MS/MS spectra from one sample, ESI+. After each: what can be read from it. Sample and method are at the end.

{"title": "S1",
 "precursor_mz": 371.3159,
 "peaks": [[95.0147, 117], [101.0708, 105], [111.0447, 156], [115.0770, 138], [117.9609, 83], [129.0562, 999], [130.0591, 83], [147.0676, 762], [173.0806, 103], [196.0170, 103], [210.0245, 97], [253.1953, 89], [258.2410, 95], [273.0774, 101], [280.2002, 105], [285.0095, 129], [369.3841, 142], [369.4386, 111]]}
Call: Composition C22H43O4+; not identified further. tR 11.2 min.

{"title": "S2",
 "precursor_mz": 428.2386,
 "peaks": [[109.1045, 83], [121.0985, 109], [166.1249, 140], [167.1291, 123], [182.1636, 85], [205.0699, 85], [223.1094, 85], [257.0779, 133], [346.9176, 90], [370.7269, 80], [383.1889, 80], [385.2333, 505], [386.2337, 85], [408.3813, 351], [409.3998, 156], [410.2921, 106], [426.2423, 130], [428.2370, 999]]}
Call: No annotation. tR 11.2 min.

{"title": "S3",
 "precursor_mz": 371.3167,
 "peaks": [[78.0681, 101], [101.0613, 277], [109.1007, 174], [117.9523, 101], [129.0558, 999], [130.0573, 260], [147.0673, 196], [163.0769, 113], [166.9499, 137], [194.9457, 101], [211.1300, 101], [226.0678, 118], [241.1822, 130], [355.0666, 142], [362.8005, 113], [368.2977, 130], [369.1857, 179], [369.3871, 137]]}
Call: Best ion formula, uncertain: C22H43O4+. tR 11.2 min.

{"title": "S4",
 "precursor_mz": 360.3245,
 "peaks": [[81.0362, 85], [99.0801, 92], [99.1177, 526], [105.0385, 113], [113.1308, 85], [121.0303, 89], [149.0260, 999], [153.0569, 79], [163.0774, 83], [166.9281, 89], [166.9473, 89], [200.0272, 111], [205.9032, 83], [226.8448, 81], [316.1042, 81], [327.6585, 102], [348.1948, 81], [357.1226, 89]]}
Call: Unassigned. tR 11.2 min.

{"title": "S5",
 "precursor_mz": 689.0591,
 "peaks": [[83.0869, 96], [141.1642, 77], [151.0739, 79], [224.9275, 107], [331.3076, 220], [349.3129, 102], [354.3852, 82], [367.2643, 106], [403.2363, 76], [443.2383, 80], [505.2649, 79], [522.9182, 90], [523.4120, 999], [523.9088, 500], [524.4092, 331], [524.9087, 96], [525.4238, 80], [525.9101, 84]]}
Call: Not annotated. tR 11.2 min.

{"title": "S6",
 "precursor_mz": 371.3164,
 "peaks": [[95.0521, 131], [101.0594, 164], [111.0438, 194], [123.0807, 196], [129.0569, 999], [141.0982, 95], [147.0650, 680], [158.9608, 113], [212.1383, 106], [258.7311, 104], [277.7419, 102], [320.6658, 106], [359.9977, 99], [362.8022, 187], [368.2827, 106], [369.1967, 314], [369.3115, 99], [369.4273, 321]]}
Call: Best ion formula, uncertain: C22H43O4+. Much of the strong signal is not assigned to this ion. tR 11.2 min.

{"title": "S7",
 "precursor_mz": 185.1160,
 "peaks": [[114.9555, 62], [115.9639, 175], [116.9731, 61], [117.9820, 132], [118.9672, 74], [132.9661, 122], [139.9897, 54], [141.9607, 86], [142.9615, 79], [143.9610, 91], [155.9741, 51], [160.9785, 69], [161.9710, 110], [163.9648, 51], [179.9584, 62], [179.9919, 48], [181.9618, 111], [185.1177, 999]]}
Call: Best ion formula, uncertain: C10H17O3+. The call may need more than this one scan. tR 11.2 min.

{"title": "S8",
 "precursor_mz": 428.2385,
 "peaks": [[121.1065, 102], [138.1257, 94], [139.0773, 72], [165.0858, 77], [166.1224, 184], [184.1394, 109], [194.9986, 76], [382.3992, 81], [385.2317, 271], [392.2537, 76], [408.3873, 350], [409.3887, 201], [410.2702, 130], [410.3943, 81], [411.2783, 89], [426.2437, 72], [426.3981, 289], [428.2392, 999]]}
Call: Unassigned. tR 11.2 min.

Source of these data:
Instrument: maXis 4G
This injection: run type: blank
Dataset: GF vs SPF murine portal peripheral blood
